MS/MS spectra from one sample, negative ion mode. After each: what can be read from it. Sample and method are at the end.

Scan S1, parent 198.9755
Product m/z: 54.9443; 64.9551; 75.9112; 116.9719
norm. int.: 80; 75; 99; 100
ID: Reads as inorganic or metal-containing ion. Estimated probability 0.65. Retention 258 s. CE 40.

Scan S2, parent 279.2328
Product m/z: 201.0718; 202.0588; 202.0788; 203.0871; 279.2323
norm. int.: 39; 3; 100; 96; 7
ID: Best ion formula, uncertain: C18H31O2-. Much of the strong signal is not assigned to this ion. Retention 258 s. CE 40.

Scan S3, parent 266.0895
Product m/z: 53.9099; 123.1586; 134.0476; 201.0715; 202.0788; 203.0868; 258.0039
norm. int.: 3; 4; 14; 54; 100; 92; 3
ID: Best ion formula, uncertain: C10H12N5O4-. Much of the strong signal is not assigned to this ion. Retention 259 s. CE 50.

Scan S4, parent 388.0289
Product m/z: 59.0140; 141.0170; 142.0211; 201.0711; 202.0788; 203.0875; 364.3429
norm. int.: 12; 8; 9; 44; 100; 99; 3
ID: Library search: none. Ranked ion formulas (unconfirmed): C13H16N3O5P2S- (score 0.12, explains 88%). Retention 259 s. CE 40.

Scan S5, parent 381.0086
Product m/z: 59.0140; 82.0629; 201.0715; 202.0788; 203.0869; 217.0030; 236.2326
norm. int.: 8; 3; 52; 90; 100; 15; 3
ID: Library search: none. Ranked ion formulas (unconfirmed): C21H11Cl2O3- (score 0.20, explains 81%). Retention 261 s. CE 40.

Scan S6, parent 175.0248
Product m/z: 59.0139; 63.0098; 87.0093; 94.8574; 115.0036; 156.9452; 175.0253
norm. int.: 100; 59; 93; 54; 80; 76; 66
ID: Ion formula C6H7O6-; adduct and structure open. This scan alone may not settle the call. Estimated probability 0.93. The spectrum may be mixed. Retention 262 s. CE 30.
Peaks: 59.0139: C2H3O2-; 63.0098: CH3O3-; 87.0093: C3H3O3-; 115.0036: C4H3O4-; 175.0253: C6H7O6- precursor

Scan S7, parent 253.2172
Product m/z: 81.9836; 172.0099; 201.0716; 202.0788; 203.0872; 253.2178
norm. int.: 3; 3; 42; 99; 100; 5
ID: C16H29O2-; most likely C16H30O2 as [M-H]-. No structure assigned. Much of the strong signal is not assigned to this ion. The spectrum may be mixed. Retention 262 s. CE 40.

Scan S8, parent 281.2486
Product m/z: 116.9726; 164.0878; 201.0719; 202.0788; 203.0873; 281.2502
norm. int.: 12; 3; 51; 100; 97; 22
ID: Ion formula C18H33O2-; adduct and structure open. Much of the strong signal is not assigned to this ion. The spectrum may be mixed. Retention 262 s. CE 40.

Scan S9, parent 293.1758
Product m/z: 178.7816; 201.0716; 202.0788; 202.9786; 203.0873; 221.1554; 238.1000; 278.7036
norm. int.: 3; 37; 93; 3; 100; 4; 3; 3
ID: Best ion formula, uncertain: C17H25O4-. Much of the strong signal is not assigned to this ion. Retention 262 s. CE 40.

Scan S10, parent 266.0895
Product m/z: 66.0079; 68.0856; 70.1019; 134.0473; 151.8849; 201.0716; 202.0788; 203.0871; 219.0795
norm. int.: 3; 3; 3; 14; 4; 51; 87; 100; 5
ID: Best ion formula, uncertain: C10H12N5O4-. Much of the strong signal is not assigned to this ion. Retention 264 s. CE 50.

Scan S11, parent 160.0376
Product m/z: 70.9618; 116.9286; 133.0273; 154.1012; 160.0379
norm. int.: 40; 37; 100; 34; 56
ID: Ion formula C5H2N7-; adduct and structure open. This scan alone may not settle the call. Retention 265 s. CE 40.

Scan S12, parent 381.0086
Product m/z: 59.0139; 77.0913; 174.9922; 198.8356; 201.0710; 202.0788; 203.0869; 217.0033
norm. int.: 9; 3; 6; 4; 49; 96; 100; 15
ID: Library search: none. Ranked ion formulas (unconfirmed): C21H12BrF2- (score 0.23, explains 77%). Retention 266 s. CE 40.

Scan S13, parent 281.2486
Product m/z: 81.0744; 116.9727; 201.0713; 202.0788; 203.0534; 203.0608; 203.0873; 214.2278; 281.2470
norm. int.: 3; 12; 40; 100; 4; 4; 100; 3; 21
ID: Ion formula C18H33O2-; adduct and structure open. Much of the strong signal is not assigned to this ion. The spectrum may be mixed. Retention 268 s. CE 40.

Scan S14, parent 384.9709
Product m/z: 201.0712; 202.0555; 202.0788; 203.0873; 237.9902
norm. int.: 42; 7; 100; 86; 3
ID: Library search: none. Ranked ion formulas (unconfirmed): C16H11Cl2O5S- (score 0.18, explains 94%). Retention 268 s. CE 40.

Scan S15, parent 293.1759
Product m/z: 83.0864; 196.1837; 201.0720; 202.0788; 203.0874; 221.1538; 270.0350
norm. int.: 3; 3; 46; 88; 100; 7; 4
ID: Best ion formula, uncertain: C17H25O4-. Much of the strong signal is not assigned to this ion. Retention 268 s. CE 40.

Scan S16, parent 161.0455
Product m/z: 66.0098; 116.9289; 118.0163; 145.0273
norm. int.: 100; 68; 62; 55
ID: Best ion formula, uncertain: C6H9O5-. This ion alone may not settle the call. The spectrum may be mixed. Retention 270 s. CE 40.

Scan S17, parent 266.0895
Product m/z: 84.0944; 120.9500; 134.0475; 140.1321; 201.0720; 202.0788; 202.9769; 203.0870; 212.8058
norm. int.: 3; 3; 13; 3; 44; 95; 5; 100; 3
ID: Best ion formula, uncertain: C10H12N5O4-. Much of the strong signal is not assigned to this ion. Retention 270 s. CE 50.

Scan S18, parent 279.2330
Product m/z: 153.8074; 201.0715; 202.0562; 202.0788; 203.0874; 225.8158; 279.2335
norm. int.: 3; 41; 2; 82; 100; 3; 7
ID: Best ion formula, uncertain: C18H31O2-. Much of the strong signal is not assigned to this ion. Retention 271 s. CE 40.

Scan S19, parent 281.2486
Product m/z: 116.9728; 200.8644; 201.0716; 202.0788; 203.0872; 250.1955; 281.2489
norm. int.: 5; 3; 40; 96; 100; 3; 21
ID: Ion formula C18H33O2-; adduct and structure open. Much of the strong signal is not assigned to this ion. Retention 273 s. CE 40.

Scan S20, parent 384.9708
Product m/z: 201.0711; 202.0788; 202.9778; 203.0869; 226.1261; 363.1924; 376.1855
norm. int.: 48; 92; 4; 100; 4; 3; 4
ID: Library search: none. Ranked ion formulas (unconfirmed): C16H11Cl2O5S- (score 0.19, explains 78%). Retention 273 s. CE 40.

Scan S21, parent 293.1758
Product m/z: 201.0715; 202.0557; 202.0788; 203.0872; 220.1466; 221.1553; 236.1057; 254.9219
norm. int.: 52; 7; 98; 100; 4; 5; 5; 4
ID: Best ion formula, uncertain: C17H25O4-. Much of the strong signal is not assigned to this ion. Retention 273 s. CE 40.

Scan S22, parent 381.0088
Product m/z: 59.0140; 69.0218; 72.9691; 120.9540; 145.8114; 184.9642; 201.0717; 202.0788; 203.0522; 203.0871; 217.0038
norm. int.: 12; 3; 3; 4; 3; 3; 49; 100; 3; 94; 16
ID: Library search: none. Ranked ion formulas (unconfirmed): C21H12BrF2- (score 0.19, explains 69%). Retention 275 s. CE 40.

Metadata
Acquired on: Thermo Orbitrap Exploris 120
Method: QC scan range m/z 150-400
Run type: pooled QC
Sample metadata: material: Colon; chromatography: HILIC; Atlantis Premier BEH Z-HILIC Column (2.1 × 100 mm, 1.7 μm)
Dataset: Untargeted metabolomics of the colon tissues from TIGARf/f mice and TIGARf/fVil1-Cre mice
